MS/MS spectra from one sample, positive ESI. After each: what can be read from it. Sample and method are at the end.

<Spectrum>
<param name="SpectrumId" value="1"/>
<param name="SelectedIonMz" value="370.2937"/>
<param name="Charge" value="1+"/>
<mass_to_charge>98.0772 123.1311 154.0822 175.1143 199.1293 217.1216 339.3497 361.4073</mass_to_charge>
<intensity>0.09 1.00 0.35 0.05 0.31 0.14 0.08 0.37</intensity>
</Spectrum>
Ion formula probably C21H40NO4+. A better scan would help confirm this. Some main peaks are unassigned, so the spectrum may be mixed. Eluted at 954 s.

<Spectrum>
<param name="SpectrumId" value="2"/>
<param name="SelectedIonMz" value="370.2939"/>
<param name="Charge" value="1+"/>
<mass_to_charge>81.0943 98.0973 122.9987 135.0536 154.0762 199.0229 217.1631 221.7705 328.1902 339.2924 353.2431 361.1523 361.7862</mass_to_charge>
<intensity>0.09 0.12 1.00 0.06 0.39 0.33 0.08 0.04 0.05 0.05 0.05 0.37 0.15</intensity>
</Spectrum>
Ion formula C21H40NO4+; adduct and structure open. A better scan would help confirm this. Some main peaks are unassigned, so the spectrum may be mixed. Eluted at 984 s.

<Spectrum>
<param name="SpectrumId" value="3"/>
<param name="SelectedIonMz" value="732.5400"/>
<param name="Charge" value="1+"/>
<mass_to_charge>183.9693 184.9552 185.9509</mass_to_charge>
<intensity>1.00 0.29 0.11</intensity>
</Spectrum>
Ion formula probably C40H77NO8P+. What was isolated is the M+2 isotope of that ion. Eluted at 988 s.

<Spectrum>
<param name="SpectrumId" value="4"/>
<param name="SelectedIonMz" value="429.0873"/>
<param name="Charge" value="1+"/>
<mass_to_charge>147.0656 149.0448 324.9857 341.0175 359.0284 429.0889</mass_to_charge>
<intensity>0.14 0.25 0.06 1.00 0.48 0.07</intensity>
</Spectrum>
Likely siloxane background ion. Confidence 0.95. Eluted at 971 s.

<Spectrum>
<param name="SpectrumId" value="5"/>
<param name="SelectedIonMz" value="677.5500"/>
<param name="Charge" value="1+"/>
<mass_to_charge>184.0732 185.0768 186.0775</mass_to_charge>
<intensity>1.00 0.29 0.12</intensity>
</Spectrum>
Likely inorganic or metal-containing ion. A better scan would help confirm this. Confidence 0.77. Eluted at 946 s.

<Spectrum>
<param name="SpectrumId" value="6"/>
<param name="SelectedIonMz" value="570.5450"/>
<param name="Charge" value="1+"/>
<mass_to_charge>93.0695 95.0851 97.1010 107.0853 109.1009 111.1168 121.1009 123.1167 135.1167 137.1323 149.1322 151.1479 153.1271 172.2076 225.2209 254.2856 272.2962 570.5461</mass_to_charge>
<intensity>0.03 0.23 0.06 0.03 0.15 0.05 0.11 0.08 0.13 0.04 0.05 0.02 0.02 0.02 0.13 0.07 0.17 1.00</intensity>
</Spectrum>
Fragments with one fitting formula: 149.1322 C11H17+, 135.1167 C10H15+, 123.1167 C9H15+, 121.1009 C9H13+, 111.1168 C8H15+, 109.1009 C8H13+, 97.1010 C7H13+, 95.0851 C7H11+. Eluted at 950 s.

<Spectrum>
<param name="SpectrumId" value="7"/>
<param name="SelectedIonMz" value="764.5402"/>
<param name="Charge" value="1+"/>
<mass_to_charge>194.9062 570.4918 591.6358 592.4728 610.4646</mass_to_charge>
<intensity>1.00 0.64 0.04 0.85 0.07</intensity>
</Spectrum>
Ion formula probably C40H79NO10P+. A better scan would help confirm this. Eluted at 952 s.

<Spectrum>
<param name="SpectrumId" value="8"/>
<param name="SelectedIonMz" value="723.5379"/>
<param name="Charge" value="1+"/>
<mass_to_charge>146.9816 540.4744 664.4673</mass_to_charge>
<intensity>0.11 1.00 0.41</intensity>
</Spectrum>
A weak lead: SM 34:2;O2, C39H77N2O6P, [M+Na]+. Confidence 0.55. Eluted at 965 s.

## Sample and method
Species: Homo sapiens
Acquired on: LTQ Velos ETD
Clinical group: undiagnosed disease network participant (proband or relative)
Material: blood plasma
Method: LC-MS/MS lipidomics, positive mode
Study: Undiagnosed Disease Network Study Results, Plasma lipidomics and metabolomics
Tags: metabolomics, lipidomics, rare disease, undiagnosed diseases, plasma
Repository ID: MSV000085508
